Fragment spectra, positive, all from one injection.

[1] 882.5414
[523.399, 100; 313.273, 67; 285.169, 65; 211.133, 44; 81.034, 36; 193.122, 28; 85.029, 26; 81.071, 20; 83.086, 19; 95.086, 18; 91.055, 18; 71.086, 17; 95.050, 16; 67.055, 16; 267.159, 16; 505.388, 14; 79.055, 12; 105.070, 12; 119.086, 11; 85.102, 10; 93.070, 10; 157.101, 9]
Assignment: C43H80NO17+; most likely C43H76O17 as [M+NH4]+. No structure assigned. Confidence 0.81. CE 27.5.

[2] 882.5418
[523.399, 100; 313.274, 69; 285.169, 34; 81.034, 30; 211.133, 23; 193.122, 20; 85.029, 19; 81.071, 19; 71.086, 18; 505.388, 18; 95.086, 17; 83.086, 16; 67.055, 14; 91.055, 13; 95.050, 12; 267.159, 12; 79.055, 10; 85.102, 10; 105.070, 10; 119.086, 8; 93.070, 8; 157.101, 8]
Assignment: C43H80NO17+; most likely C43H76O17 as [M+NH4]+. No structure assigned. Confidence 0.81. CE 27.5.

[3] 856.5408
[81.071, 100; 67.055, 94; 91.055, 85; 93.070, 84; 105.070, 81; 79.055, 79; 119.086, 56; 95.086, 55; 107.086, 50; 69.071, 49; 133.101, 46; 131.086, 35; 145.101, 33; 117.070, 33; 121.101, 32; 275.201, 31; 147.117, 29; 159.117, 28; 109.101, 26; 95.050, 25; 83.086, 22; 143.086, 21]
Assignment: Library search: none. No formula scored well. Small ions: 133.101 C10H13+, 131.086 C10H11+, 119.086 C9H11+, 107.086 C8H11+, 105.070 C8H9+, 95.086 C7H11+, 93.070 C7H9+, 91.055 C7H7+. Commonly read as 91.055 (benzyl or tropylium), though other structures fit. CE 27.5.

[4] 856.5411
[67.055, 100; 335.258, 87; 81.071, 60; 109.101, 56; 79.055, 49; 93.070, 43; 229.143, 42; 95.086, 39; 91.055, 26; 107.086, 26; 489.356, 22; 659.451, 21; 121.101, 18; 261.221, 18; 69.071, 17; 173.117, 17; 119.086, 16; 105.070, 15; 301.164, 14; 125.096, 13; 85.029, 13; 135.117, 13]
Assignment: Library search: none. No formula scored well. Small ions: 173.117 C9H17O3+, 121.101 C9H13+, 119.086 C9H11+, 109.101 C8H13+, 107.086 C8H11+, 95.086 C7H11+, 93.070 C7H9+, 91.055 C7H7+. Commonly read as 91.055 (benzyl or tropylium), though other structures fit. CE 27.5.

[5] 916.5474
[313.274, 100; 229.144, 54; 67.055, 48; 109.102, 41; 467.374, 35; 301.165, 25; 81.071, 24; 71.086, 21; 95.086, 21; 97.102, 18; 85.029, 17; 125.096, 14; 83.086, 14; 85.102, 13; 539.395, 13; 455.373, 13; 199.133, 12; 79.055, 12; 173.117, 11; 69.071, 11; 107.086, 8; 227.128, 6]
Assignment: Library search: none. No formula scored well. Small ions: 173.117 C9H17O3+, 125.096 C8H13O+, 109.102 C8H13+, 107.086 C8H11+, 97.102 C7H13+, 95.086 C7H11+. CE 27.5.

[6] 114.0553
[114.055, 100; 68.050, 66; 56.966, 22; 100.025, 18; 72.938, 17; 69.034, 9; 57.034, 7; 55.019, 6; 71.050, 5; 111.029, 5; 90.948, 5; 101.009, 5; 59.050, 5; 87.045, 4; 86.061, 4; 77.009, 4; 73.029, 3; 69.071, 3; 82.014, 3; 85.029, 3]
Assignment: C5H8NO2+; most likely C5H7NO2 as [M+H]+. No structure assigned. Confidence 0.76. CE 27.5.

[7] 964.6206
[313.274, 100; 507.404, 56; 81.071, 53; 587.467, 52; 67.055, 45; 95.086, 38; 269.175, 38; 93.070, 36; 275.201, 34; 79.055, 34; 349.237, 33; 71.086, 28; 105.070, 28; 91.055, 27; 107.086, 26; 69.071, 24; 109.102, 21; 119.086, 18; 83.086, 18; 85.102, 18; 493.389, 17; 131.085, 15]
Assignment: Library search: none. No formula scored well. Small ions: 131.085 C10H11+, 119.086 C9H11+, 109.102 C8H13+, 107.086 C8H11+, 105.070 C8H9+, 95.086 C7H11+, 93.070 C7H9+, 91.055 C7H7+. Commonly read as 91.055 (benzyl or tropylium), though other structures fit. CE 27.5.

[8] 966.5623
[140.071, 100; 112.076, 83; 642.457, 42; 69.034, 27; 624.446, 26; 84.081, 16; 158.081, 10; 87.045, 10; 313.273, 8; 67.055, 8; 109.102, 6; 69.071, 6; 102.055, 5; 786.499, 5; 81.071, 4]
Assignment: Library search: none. No formula scored well. Losses from the precursor: C12H20O10 to 642.457. Small ions: 158.081 C7H12NO3+, 140.071 C7H10NO2+, 112.076 C6H10NO+, 109.102 C8H13+, 102.055 C4H8NO2+, 87.045 C4H7O2+. CE 27.5.

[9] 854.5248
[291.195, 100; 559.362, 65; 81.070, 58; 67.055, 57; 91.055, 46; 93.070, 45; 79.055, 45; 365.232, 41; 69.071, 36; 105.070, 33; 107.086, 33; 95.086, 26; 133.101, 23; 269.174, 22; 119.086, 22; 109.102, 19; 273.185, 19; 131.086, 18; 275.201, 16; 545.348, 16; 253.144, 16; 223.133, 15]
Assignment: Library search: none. No formula scored well. Small ions: 133.101 C10H13+, 119.086 C9H11+, 109.102 C8H13+, 107.086 C8H11+, 105.070 C8H9+, 95.086 C7H11+, 93.070 C7H9+, 91.055 C7H7+. Commonly read as 91.055 (benzyl or tropylium), though other structures fit. CE 27.5.

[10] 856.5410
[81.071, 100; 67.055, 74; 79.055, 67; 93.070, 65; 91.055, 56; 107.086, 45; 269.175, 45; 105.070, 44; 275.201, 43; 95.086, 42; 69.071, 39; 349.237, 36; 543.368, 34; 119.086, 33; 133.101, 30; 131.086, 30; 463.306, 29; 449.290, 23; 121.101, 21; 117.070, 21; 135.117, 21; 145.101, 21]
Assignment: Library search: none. No formula scored well. Small ions: 133.101 C10H13+, 131.086 C10H11+, 119.086 C9H11+, 107.086 C8H11+, 105.070 C8H9+, 95.086 C7H11+, 93.070 C7H9+, 91.055 C7H7+. Commonly read as 91.055 (benzyl or tropylium), though other structures fit. CE 27.5.

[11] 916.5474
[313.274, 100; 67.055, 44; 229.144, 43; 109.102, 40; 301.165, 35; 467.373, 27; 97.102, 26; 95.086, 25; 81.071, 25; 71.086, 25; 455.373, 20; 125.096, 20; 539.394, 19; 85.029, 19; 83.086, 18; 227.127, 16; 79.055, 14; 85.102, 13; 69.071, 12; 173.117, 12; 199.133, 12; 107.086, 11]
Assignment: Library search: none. No formula scored well. Small ions: 173.117 C9H17O3+, 125.096 C8H13O+, 109.102 C8H13+, 107.086 C8H11+, 97.102 C7H13+, 95.086 C7H11+. CE 27.5.

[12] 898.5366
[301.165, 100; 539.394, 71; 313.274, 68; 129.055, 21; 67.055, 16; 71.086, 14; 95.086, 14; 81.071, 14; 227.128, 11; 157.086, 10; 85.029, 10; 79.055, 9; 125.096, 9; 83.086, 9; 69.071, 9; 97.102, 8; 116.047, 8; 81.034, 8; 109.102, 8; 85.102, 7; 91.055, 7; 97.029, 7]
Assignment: C43H80NO18+; most likely C43H76O18 as [M+NH4]+. No structure assigned. Confidence 0.90. CE 27.5.

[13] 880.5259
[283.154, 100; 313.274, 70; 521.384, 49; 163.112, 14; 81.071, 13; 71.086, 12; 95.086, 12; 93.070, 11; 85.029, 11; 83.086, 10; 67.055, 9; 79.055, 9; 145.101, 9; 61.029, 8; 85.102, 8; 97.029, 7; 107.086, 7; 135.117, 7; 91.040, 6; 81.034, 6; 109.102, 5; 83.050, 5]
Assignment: C43H78NO17+; most likely C43H74O17 as [M+NH4]+. No structure assigned. Confidence 0.77. CE 27.5.

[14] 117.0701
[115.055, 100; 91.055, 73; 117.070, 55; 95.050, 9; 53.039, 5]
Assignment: Composition C9H9+; not identified further. CE 27.5.

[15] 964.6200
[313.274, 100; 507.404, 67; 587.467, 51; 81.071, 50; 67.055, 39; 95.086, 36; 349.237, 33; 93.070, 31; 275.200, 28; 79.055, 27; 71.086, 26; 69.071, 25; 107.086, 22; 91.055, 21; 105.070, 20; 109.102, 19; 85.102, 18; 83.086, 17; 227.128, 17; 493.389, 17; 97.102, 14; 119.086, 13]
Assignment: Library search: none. No formula scored well. Small ions: 119.086 C9H11+, 109.102 C8H13+, 107.086 C8H11+, 105.070 C8H9+, 97.102 C7H13+, 95.086 C7H11+, 93.070 C7H9+, 91.055 C7H7+. Commonly read as 91.055 (benzyl or tropylium), though other structures fit. CE 27.5.

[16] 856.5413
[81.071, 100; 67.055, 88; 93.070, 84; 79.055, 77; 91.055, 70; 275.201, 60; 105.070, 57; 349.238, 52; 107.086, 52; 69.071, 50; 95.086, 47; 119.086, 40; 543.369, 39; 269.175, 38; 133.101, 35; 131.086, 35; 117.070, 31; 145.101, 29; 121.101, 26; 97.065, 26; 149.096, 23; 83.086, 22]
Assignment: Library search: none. No formula scored well. Small ions: 133.101 C10H13+, 131.086 C10H11+, 119.086 C9H11+, 107.086 C8H11+, 105.070 C8H9+, 95.086 C7H11+, 93.070 C7H9+, 91.055 C7H7+. Commonly read as 91.055 (benzyl or tropylium), though other structures fit. CE 27.5.

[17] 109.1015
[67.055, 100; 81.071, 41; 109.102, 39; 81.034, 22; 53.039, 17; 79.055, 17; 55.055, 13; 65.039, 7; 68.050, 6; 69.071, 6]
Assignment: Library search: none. No formula scored well. Losses from the precursor: C2H4 to 81.071, C3H6 to 67.055, C4H8 to 53.039. CE 27.5.

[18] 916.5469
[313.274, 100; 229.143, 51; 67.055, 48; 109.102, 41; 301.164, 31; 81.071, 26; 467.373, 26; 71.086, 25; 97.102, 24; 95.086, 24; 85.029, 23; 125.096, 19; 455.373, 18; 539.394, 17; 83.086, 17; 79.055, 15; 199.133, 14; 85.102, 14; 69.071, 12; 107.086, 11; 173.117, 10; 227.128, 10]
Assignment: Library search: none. No formula scored well. Small ions: 173.117 C9H17O3+, 125.096 C8H13O+, 109.102 C8H13+, 107.086 C8H11+, 97.102 C7H13+, 95.086 C7H11+. CE 27.5.

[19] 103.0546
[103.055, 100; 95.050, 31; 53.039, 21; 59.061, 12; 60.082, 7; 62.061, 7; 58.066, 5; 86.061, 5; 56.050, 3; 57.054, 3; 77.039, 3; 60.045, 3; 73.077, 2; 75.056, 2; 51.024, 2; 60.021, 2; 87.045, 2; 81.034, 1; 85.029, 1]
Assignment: Tentative composition C8H7+. This spectrum alone may not be enough to confirm it. CE 27.5.

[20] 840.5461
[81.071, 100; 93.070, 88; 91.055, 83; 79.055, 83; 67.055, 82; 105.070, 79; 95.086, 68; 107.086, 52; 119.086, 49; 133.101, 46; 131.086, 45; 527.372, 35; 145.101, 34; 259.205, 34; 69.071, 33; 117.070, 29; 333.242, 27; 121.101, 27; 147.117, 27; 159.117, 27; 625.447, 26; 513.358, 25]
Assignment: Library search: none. No formula scored well. Small ions: 133.101 C10H13+, 131.086 C10H11+, 119.086 C9H11+, 107.086 C8H11+, 105.070 C8H9+, 95.086 C7H11+, 93.070 C7H9+, 91.055 C7H7+. Commonly read as 91.055 (benzyl or tropylium), though other structures fit. CE 27.5.

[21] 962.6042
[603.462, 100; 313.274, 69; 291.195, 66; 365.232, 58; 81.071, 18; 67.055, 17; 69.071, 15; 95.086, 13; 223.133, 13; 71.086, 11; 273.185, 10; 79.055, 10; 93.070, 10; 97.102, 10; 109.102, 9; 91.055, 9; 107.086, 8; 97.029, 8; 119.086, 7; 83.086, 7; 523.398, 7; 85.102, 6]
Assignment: Tentative composition C49H88NO17+. Confidence 0.56. CE 27.5.

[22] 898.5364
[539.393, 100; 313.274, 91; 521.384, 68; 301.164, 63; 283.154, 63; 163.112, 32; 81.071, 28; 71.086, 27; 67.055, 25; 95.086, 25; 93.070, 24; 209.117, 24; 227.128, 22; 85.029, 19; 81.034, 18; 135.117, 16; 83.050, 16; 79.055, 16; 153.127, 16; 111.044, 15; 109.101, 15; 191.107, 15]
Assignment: Tentative composition C43H80NO18+. CE 27.5.

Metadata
Study organism: Liriodendron chinense
Mass spectrometer: Q Exactive
Dataset: Reference metabolome of Liriodendron chinense, several tissues, redundant spectra removed
